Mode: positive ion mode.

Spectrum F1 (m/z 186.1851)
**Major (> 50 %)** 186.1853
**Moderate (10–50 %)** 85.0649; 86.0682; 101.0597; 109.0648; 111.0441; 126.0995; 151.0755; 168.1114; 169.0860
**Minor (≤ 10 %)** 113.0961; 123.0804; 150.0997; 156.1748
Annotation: Best ion formula, uncertain: C11H24NO+. A better scan would help confirm this. Some main peaks are unassigned, so the spectrum may be mixed. Retention 3.3 min.

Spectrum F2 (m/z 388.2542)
**Major (> 50 %)** 89.0598 [C4H9O2+]; 133.0860 [C6H13O3+]
**Moderate (10–50 %)** 177.1123 [C8H17O4+]; 371.2278 [C16H35O9+ (loss of NH3)]
**Minor (≤ 10 %)** 87.0442 [C4H7O2+]; 174.1490; 221.1382; 283.1751; 289.1071; 307.1176; 317.1020; 327.2016; 335.1126; 353.1233
Annotation: Tentatively Octaethylene glycol, OCCOCCOCCOCCOCCOCCOCCOCCO (C16H34O9, [M+NH4]+). Class: Organooxygen compounds. Estimated probability 0.61. Retention 3.3 min.
Chance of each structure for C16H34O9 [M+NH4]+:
Octaethylene glycol, OCCOCCOCCOCCOCCOCCOCCOCCO (61%)
none of these (39%)

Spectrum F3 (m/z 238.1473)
**Major (> 50 %)** 238.1473 [C10H24NO3S+ precursor]
**Moderate (10–50 %)** 126.0220 [C2H8NO3S+ (loss of C8H16)]; 182.0847 [C6H16NO3S+ (*N(CCCC)CCS(=O)(=O)O)]
**Minor (≤ 10 %)** 86.0965; 100.1121 [C6H14N+ (loss of C4H10O3S)]; 108.0114 [C2H6NO2S+ (loss of C8H18O)]; 117.0911 [C6H13O2+ (loss of C4H11NOS)]; 142.1591 [C9H20N+ (*CN(CCCC)CCCC)]; 156.1748 [C10H22N+ (*CCN(CCCC)CCCC)]; 193.1435; 220.0974; 220.1322
Annotation: Likely 2-(dibutylamino)ethanesulfonic acid, CCCCN(CCCC)CCS(=O)(=O)O (C10H23NO3S, [M+H]+). Class: Organic sulfonic acids and derivatives. Estimated probability 0.72. Retention 3.3 min.
Chance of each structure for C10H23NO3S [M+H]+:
2-(dibutylamino)ethanesulfonic acid, CCCCN(CCCC)CCS(=O)(=O)O (72%)
none of these (28%)

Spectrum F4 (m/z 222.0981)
**Major (> 50 %)** 222.0981 [C9H20NOS2+ precursor]
**Moderate (10–50 %)** 116.1071 [C6H14NO+ (loss of C3H6S2)]; 130.0686 [C6H12NS+ (loss of C3H8OS)]
**Minor (≤ 10 %)** 88.0216 [C3H6NS+ (loss of C6H14OS)]; 88.0758 [C4H10NO+ (loss of C5H10S2)]; 98.0965 [C6H12N+ (loss of C3H8OS2)]; 106.9984 [C3H7S2+ (loss of C6H13NO)]; 121.0886 [C8H11N+•]; 138.1279 [C9H16N+ (loss of H4OS2)]; 144.0841 [C7H14NS+ (loss of C2H6OS)]; 148.0791 [C6H14NOS+ (loss of C3H6S)]; 162.0405 [C6H12NS2+ (loss of C3H8O)]; 204.0874 [C9H18NS2+ (loss of H2O)]; 204.1379
Annotation: C9H20NOS2+; most likely C9H19NOS2 as [M+H]+. No structure assigned. Estimated probability 0.77. Retention 3.4 min.
Chance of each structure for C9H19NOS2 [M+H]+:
CC(O)CN1CC(C)SSC(C)C1 (in silico) (17%)
none of these (83%)

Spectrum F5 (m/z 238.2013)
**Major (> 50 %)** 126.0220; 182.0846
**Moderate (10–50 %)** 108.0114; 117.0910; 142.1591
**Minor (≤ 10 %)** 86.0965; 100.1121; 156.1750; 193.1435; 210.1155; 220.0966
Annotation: Best ion formula, uncertain: C11H28NO4+. A better scan would help confirm this. Retention 3.4 min.

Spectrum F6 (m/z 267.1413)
**Major (> 50 %)** 163.1119 [C11H15O+ (loss of C4H8OS)]
**Moderate (10–50 %)** 121.0648 [C8H9O+ (loss of C7H14OS)]; 135.0805 [C9H11O+ (loss of C6H12OS)]; 143.1626; 267.1414 [C15H23O2S+ precursor]
**Minor (≤ 10 %)** 93.0699; 100.1121; 107.0492 [C7H7O+ (loss of C8H16OS)]; 107.0855 [C8H11+ (loss of C7H12O2S)]; 135.1165; 142.1592; 145.1012 [C11H13+ (loss of C4H10O2S)]; 203.1063; 205.1230 [C13H17O2+ (loss of C2H6S)]
Annotation: Best ion formula, uncertain: C15H23O2S+. The call may need more than this one scan. Estimated probability 0.64. Retention 3.4 min.

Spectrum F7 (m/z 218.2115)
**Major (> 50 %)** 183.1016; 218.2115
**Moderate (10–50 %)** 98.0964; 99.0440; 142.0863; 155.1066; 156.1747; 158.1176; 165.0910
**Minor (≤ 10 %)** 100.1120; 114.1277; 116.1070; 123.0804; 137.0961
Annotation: Best ion formula, uncertain: C12H28NO2+. Retention 3.4 min.

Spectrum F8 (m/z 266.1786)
**Major (> 50 %)** 266.1783 [C12H28NO3S+ precursor]
**Moderate (10–50 %)** 100.1121 [C6H14N+ (loss of C6H14O3S)]; 142.1591 [C9H20N+ (loss of C3H8O3S)]
**Minor (≤ 10 %)** 86.0965 [C5H12N+ (loss of C7H16O3S)]; 99.0441 [C5H7O2+ (loss of C7H21NOS)]; 107.0856 [C8H11+ (loss of C4H17NO3S)]; 156.1747 [C10H22N+ (loss of C2H6O3S)]; 191.0471; 195.0903; 204.1103; 210.1156 [C8H20NO3S+ (loss of C4H8)]; 248.1405; 248.1663; 249.0912
Annotation: C12H28NO3S+; most likely C12H27NO3S as [M+H]+. No structure assigned. Estimated probability 0.72. Retention 3.5 min.

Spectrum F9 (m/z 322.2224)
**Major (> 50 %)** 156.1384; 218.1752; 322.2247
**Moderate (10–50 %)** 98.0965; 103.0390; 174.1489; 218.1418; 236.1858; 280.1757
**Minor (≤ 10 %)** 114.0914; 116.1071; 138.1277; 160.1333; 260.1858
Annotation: Candidate ion formulas, none certain: C15H32NO6+ (score 0.80, explains 91%). Under C15H32NO6+: main product ions: 280.1757 C12H26NO6+, 260.1858 C13H26NO4+, 236.1858 C11H26NO4+, 218.1752 C11H24NO3+, 174.1489 C9H20NO2+, 160.1333 C8H18NO2+, 156.1384 C9H18NO+, 103.0390 C4H7O3+. Mass differences fit C3H6 to 280.1757. Retention 3.6 min.

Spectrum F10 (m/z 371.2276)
**Major (> 50 %)** 89.0598 [C4H9O2+]; 133.0860 [C6H13O3+]
**Moderate (10–50 %)** 177.1124 [C8H17O4+ (loss of C8H18O5)]
**Minor (≤ 10 %)** 87.0442 [C4H7O2+]; 95.0490; 99.0443; 109.0648; 114.0915; 173.0962; 267.1455; 289.1084; 336.1129; 354.1199; 371.2266 [C16H35O9+ precursor]
Annotation: Tentatively Octaethylene glycol, OCCOCCOCCOCCOCCOCCOCCOCCO (C16H34O9, [M+H]+). Estimated probability 0.63. Retention 3.6 min.
Chance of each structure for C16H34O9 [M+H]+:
Octaethylene glycol, OCCOCCOCCOCCOCCOCCOCCOCCO (63%)
none of these (37%)

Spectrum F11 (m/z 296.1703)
**Major (> 50 %)** 103.0390 [C4H7O3+ (loss of C8H19NO4)]
**Moderate (10–50 %)** 87.0442 [C4H7O2+]; 89.0598 [C4H9O2+]; 121.1012 [C9H13+ (loss of C3H13NO7)]; 131.0704 [C6H11O3+ (loss of C6H15NO4)]; 133.0860 [C6H13O3+ (loss of C6H13NO4)]; 147.0653 [C6H11O4+ (loss of C6H15NO3)]; 161.1326; 175.0966 [C8H15O4+ (loss of C4H11NO3)]; 177.1123 [C8H17O4+ (loss of C4H9NO3)]; 279.1451
**Minor (≤ 10 %)** 191.0915 [C8H15O5+ (loss of C4H11NO2)]; 251.1490 [C11H23O6+ (loss of CH3NO)]; 269.1596 [C11H25O7+ (loss of HCN)]
Annotation: Tentatively 1,4,7,10,13,16-hexaoxacyclooctadecan-2-one, O=C1COCCOCCOCCOCCOCCO1 (C12H22O7, [M+NH4]+). Estimated probability 0.64. Retention 3.7 min.
Chance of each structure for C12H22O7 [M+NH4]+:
1,4,7,10,13,16-hexaoxacyclooctadecan-2-one, O=C1COCCOCCOCCOCCOCCO1 (64%)
none of these (36%)

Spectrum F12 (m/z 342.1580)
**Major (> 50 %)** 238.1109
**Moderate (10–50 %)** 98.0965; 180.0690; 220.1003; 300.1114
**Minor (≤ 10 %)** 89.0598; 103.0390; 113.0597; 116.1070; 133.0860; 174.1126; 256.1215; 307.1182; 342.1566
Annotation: Candidate ion formulas, none certain: C13H28NO7S+ (score 0.59, explains 88%); C16H25ClN3O3+ (score 0.23, explains 74%); C15H25N3O4P+ (score 0.09, explains 88%). Under C13H28NO7S+: assigned ions: 300.1114 C10H22NO7S+, 256.1215 C9H22NO5S+, 238.1109 C9H20NO4S+, 220.1003 C9H18NO3S+, 180.0690 C6H14NO3S+, 174.1126 C8H16NO3+, 133.0860 C6H13O3+, 113.0597 C6H9O2+, 103.0390 C4H7O3+, 89.0598 C4H9O2+. Mass differences fit C3H6 to 300.1114. Retention 3.7 min.

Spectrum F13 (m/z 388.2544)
**Major (> 50 %)** 89.0598 [C4H9O2+]; 133.0860 [C6H13O3+]
**Moderate (10–50 %)** 174.1490 [C9H20NO2+]; 177.1123 [C8H17O4+]; 289.1072; 307.1180; 335.1125; 353.1235; 371.2277 [C16H35O9+ (loss of NH3)]
**Minor (≤ 10 %)** 239.1135; 261.1123; 325.1284; 335.1494; 371.1332
Annotation: Tentatively Octaethylene glycol, OCCOCCOCCOCCOCCOCCOCCOCCO (C16H34O9, [M+NH4]+). Class: Organooxygen compounds. Estimated probability 0.59. Retention 3.7 min.
Chance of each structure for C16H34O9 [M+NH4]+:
Octaethylene glycol, OCCOCCOCCOCCOCCOCCOCCOCCO (59%)
none of these (41%)

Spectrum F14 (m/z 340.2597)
**Major (> 50 %)** 209.1649 [C12H21N2O+ (loss of C6H13NO2)]; 322.2491 [C18H32N3O2+ (loss of H2O)]; 340.2588 [C18H34N3O3+ precursor]
**Moderate (10–50 %)** 96.0808 [C6H10N+]; 113.0835; 113.1073 [C6H13N2+]; 114.0914 [C6H12NO+]; 227.1755 [C12H23N2O2+ (loss of C6H11NO)]; 236.0951; 236.1316
**Minor (≤ 10 %)** 174.1127 [C8H16NO3+ (loss of C10H18N2)]; 178.0896; 218.0848; 226.1914 [C12H24N3O+ (loss of C6H10O2)]
Annotation: Tentatively O=C1CCCCCNC(=O)CCCCCNC(=O)CCCCCN1 (C18H33N3O3, [M+H]+). Class: Lactams. Estimated probability 0.65. Retention 3.7 min.
Chance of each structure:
O=C1CCCCCNC(=O)CCCCCNC(=O)CCCCCN1 as [M+H]+ (65%)
6-[6-(6-aminohexanoylamino)hexanoylamino]hexanoic acid, NCCCCCC(=O)NCCCCCC(=O)NCCCCCC(=O)O as [M+H-H2O]+ (3%)
none of these (32%)

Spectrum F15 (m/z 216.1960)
**Major (> 50 %)** 87.0442 [C4H7O2+ (loss of C8H19N)]; 181.0860; 216.1959 [C12H26NO2+ precursor]
**Moderate (10–50 %)** 95.0492 [C6H7O+ (loss of C6H19NO)]; 156.1748 [C10H22N+ (loss of C2H4O2)]; 163.0754; 199.0965
**Minor (≤ 10 %)** 99.0441 [C5H7O2+ (loss of C7H19N)]; 100.1121 [C6H14N+ (loss of C6H12O2)]; 111.0805 [C7H11O+ (loss of C5H15NO)]; 130.1591 [C8H20N+ (loss of C4H6O2)]; 135.0804; 139.0754; 153.0911
Annotation: Best ion formula, uncertain: C12H26NO2+. Estimated probability 0.58. Retention 3.7 min.
Chance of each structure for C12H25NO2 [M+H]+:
2-(dibutylamino)ethyl acetate, CCCCN(CCCC)CCOC(C)=O (in silico) (13%)
none of these (87%)

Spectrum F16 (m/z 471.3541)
**Major (> 50 %)** 471.3547 [C24H47N4O5+ precursor]
**Moderate (10–50 %)** 114.0915 [C6H12NO+]; 227.1756 [C12H23N2O2+]; 228.1597 [C12H22NO3+]; 245.1862 [C12H25N2O3+]; 358.2703 [C18H36N3O4+ (loss of C6H11NO)]
**Minor (≤ 10 %)** 96.0808 [C6H10N+]; 132.1020 [C6H14NO2+]; 209.1650 [C12H21N2O+]; 322.2492 [C18H32N3O2+ (loss of C6H15NO3)]; 340.2599 [C18H34N3O3+ (loss of C6H13NO2)]; 341.2439 [C18H33N2O4+ (loss of C6H14N2O)]; 453.3442 [C24H45N4O4+ (loss of H2O)]; 454.3278 [C24H44N3O5+ (loss of NH3)]
Annotation: Tentatively NCCCCCC(=O)NCCCCCC(=O)NCCCCCC(=O)NCCCCCC(=O)O (C24H46N4O5, [M+H]+). Class: Fatty Acyls. Estimated probability 0.60. Retention 3.9 min.
Chance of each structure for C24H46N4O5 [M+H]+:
NCCCCCC(=O)NCCCCCC(=O)NCCCCCC(=O)NCCCCCC(=O)O (60%)
none of these (40%)

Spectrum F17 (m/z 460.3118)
**Major (> 50 %)** 103.0390 [C4H7O3+]
**Moderate (10–50 %)** 87.0442 [C4H7O2+]; 89.0598 [C4H9O2+]; 133.0860 [C6H13O3+]; 147.0653 [C6H11O4+]
**Minor (≤ 10 %)** 103.0754 [C5H11O2+]; 131.0706 [C6H11O3+]; 174.1490 [C9H20NO2+]; 177.1122 [C8H17O4+]; 235.1173 [C10H19O6+]; 379.1413; 407.1338; 415.2534 [C18H39O10+ (loss of C2H7N)]; 425.1489
Annotation: C20H46NO10+; most likely C20H42O10 as [M+NH4]+. No structure assigned. Class: Organooxygen compounds. Estimated probability 0.89. Retention 3.9 min.

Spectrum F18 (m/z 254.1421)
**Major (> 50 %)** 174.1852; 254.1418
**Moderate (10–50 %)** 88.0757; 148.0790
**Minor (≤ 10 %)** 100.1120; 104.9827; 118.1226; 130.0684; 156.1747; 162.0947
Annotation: Candidate ion formulas, none certain: C10H24NO4S+ (score 0.90, explains 85%). Under C10H24NO4S+: peaks explained: 174.1852 C10H24NO+, 162.0947 C7H16NOS+, 148.0790 C6H14NOS+, 118.1226 C6H16NO+, 88.0757 C4H10NO+. Mass differences fit SO3 to 174.1852. Retention 3.9 min.

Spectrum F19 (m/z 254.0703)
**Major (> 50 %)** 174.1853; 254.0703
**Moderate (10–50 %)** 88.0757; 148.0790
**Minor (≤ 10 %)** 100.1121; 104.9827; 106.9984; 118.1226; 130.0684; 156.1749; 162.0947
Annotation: By mass alone: 118.1226 C6H16NO+, 88.0757 C4H10NO+. Retention 3.9 min.

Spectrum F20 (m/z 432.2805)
**Major (> 50 %)** 89.0598 [C4H9O2+ (*CCOCCO)]; 133.0860 [C6H13O3+ (*CCOCCOCCO)]
**Moderate (10–50 %)** 177.1123 [C8H17O4+ (*CCOCCOCCOCCO)]; 415.2539 [C18H39O10+ (loss of NH3)]
**Minor (≤ 10 %)** 87.0442 [C4H7O2+]; 107.0704; 131.0703; 174.1490; 221.1384; 327.2016; 371.2270; 379.1387
Annotation: Likely Nonaethylene glycol, OCCOCCOCCOCCOCCOCCOCCOCCOCCO (C18H38O10, [M+NH4]+). Class: Organooxygen compounds. Estimated probability 0.88. Retention 3.9 min.
Chance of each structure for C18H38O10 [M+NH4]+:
Nonaethylene glycol, OCCOCCOCCOCCOCCOCCOCCOCCOCCO (88%)
none of these (12%)

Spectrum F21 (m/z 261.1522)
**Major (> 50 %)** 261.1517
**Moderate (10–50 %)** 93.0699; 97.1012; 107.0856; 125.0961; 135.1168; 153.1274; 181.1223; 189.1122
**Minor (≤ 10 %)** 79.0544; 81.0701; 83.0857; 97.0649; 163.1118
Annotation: Candidate ion formulas, none certain: C13H25O3S+ (score 0.74, explains 91%). Under C13H25O3S+: fragment formulas: 181.1223 C11H17O2+, 163.1118 C11H15O+, 153.1274 C10H17O+, 135.1168 C10H15+, 125.0961 C8H13O+, 107.0856 C8H11+, 97.1012 C7H13+, 97.0649 C6H9O+, 93.0699 C7H9+, 83.0857 C6H11+, 81.0701 C6H9+, 79.0544 C6H7+. Retention 3.9 min.

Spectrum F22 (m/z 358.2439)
**Major (> 50 %)** 89.0598 [C4H9O2+]; 103.0754 [C5H11O2+]; 133.0860 [C6H13O3+]
**Moderate (10–50 %)** 147.1017 [C7H15O3+]; 174.1489 [C9H20NO2+ (loss of C6H16O6)]; 177.1123 [C8H17O4+ (loss of C7H19NO4)]; 323.1127; 341.2173 [C15H33O8+ (loss of NH3)]
**Minor (≤ 10 %)** 277.1072; 295.1176; 305.1019; 305.1387; 323.1492; 341.1233
Annotation: [M+NH4]+ of C15H32O8; a weak lead is COCCOCCOCCOCCOCCOCCOCCO or something close to it. Class: Organooxygen compounds. Estimated probability 0.51. Retention 4.0 min.
Chance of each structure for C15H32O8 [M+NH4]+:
COCCOCCOCCOCCOCCOCCOCCO (40%)
none of these (60%)

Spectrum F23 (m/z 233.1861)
**Major (> 50 %)** 170.1177 [C9H16NO2+ (loss of C2H9NO)]
**Moderate (10–50 %)** 145.0649; 159.0806; 188.1282 [C9H18NO3+ (loss of C2H7N)]; 215.1432
**Minor (≤ 10 %)** 97.1013; 107.0856 [C8H11+ (loss of C3H14N2O3)]; 123.0805 [C8H11O+ (loss of C3H14N2O2)]; 125.0962 [C8H13O+ (loss of C3H12N2O2)]; 135.0805; 142.1228 [C8H16NO+ (loss of C3H9NO2)]; 152.1069 [C9H14NO+ (loss of C2H11NO2)]; 153.0911; 173.0959
Annotation: C11H25N2O3+; most likely C11H21NO3 as [M+NH4]+. No structure assigned. Estimated probability 0.81. Retention 4.0 min.
Chance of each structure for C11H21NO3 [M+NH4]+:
ethyl 9-amino-9-oxononanoate, CCOC(=O)CCCCCCCC(N)=O (11%)
none of these (89%)

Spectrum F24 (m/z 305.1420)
**Major (> 50 %)** 113.0598 [C6H9O2+ (loss of C8H16O3S)]; 305.1423 [C14H25O5S+ precursor]
**Moderate (10–50 %)** 135.0475 [C5H11O2S+ (loss of C9H14O3)]
**Minor (≤ 10 %)** 75.0266; 161.0632
Annotation: Best ion formula, uncertain: C14H25O5S+. Estimated probability 0.76. Retention 4.1 min.

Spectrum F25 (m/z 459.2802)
**Major (> 50 %)** 89.0598 [C4H9O2+ (*CCOCCO)]; 133.0860 [C6H13O3+ (*CCOCCOCCO)]
**Moderate (10–50 %)** 177.1123 [C8H17O4+ (*CCOCCOCCOCCO)]; 272.1085
**Minor (≤ 10 %)** 86.0967; 87.0443 [C4H7O2+]; 131.0708; 174.1489; 378.1236
Annotation: Likely decaethylene glycol, OCCOCCOCCOCCOCCOCCOCCOCCOCCOCCO (C20H42O11, [M+H]+). Class: Organooxygen compounds. Estimated probability 0.89. Retention 4.1 min.
Chance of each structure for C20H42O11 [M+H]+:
decaethylene glycol, OCCOCCOCCOCCOCCOCCOCCOCCOCCOCCO (89%)
none of these (11%)

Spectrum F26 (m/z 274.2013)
**Major (> 50 %)** 145.0497 [C6H9O4+ (loss of C8H19N)]; 274.2029 [C14H28NO4+ precursor]
**Moderate (10–50 %)** 99.0441 [C5H7O2+ (loss of C9H21NO2)]; 156.1749 [C10H22N+ (loss of C4H6O4)]; 221.1177; 239.1281
**Minor (≤ 10 %)** 100.1122 [C6H14N+ (loss of C8H14O4)]; 107.0856 [C8H11+ (loss of C6H17NO4)]; 115.0755 [C6H11O2+ (loss of C8H17NO2)]; 130.1591 [C8H20N+ (loss of C6H8O4)]; 141.0911 [C8H13O2+ (loss of C6H15NO2)]; 174.1491 [C9H20NO2+ (loss of C5H8O2)]; 179.1068 [C11H15O2+ (loss of C3H13NO2)]; 211.1329 [C12H19O3+ (loss of C2H9NO)]
Annotation: Best ion formula, uncertain: C14H28NO4+. Estimated probability 0.75. Retention 4.1 min.

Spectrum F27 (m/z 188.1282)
**Major (> 50 %)** 125.0961 [C8H13O+ (loss of CH5NO2)]; 170.1176 [C9H16NO2+ (loss of H2O)]
**Moderate (10–50 %)** 83.0857 [C6H11+ (loss of C3H7NO3)]; 97.1012 [C7H13+ (loss of C2H5NO3)]; 107.0856 [C8H11+ (loss of CH7NO3)]; 111.0805 [C7H11O+ (loss of C2H7NO2)]; 114.0914 [C6H12NO+ (loss of C3H6O2)]; 124.1122 [C8H14N+ (loss of CH2O2 + H2O)]; 135.0805 [C9H11O+ (loss of 2 H2O + NH3)]; 142.1227 [C8H16NO+ (loss of CH2O2)]; 152.1070 [C9H14NO+ (loss of 2 H2O)]; 153.0911 [C9H13O2+ (loss of H2O + NH3)]; 171.1016 [C9H15O3+ (loss of NH3)]
**Minor (≤ 10 %)** 79.0544 [C6H7+ (loss of C3H11NO3)]
Annotation: Tentatively 9-amino-9-oxononanoic acid, NC(=O)CCCCCCCC(=O)O (C9H17NO3, [M+H]+). Class: Fatty Acyls. Estimated probability 0.53. Retention 4.2 min.
Chance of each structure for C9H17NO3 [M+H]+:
9-amino-9-oxononanoic acid, NC(=O)CCCCCCCC(=O)O (53%)
8-amino-7-oxononanoic acid, CC(N)C(=O)CCCCCC(=O)O (7%)
8-amino-2-methyl-8-oxooctanoic acid, CC(CCCCCC(N)=O)C(=O)O (5%)
none of these (35%)

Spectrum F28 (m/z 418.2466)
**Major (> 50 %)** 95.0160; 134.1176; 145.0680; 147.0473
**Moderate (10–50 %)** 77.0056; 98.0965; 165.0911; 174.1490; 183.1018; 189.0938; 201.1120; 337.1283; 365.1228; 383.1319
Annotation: By mass alone: 174.1490 C9H20NO2+, 134.1176 C6H16NO2+, 98.0965 C6H12N+. Retention 4.2 min.

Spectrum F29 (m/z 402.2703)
**Major (> 50 %)** 89.0599 [C4H9O2+]; 103.0755 [C5H11O2+]; 133.0860 [C6H13O3+]
**Moderate (10–50 %)** 147.1017 [C7H15O3+]; 174.1491 [C9H20NO2+]; 177.1124 [C8H17O4+]; 303.1236; 321.1340; 331.1180; 349.1289; 367.1396; 385.1544; 385.2432 [C17H37O9+ (loss of NH3)]
**Minor (≤ 10 %)** 367.1016
Annotation: [M+NH4]+ of C17H36O9; a weak lead is COCCOCCOCCOCCOCCOCCOCCOCCO or something close to it. Estimated probability 0.52. Retention 4.3 min.
Chance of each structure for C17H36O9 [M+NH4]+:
COCCOCCOCCOCCOCCOCCOCCOCCO (35%)
none of these (65%)

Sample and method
Source given for the study: environmental samples
Mass spectrometer: Q Exactive
Study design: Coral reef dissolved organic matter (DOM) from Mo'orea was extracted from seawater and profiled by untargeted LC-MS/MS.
Setting: coral reef, Mo'orea
Material: seawater DOM (PPL extract)
Method: Q Exactive LC-MS/MS, PPL extract
Data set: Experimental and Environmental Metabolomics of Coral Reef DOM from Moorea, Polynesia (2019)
